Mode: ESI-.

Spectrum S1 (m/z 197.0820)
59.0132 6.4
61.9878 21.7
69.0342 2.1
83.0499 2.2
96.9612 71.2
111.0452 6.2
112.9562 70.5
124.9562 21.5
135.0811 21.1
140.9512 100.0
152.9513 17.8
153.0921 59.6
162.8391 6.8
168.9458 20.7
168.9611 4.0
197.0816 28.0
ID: Composition C10H13O4-; not identified further. Some main peaks are unassigned, so the spectrum may be mixed.

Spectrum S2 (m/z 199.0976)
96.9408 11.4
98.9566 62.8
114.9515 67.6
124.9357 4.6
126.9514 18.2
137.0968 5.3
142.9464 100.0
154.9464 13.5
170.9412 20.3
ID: Best ion formula, uncertain: C10H15O4-. Some main peaks are unassigned, so the spectrum may be mixed.

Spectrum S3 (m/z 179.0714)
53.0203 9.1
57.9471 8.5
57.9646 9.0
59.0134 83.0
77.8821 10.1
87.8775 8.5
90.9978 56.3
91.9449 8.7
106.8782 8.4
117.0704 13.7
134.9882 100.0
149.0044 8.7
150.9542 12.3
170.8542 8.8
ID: Best ion formula, uncertain: C10H11O3-. Some main peaks are unassigned, so the spectrum may be mixed.
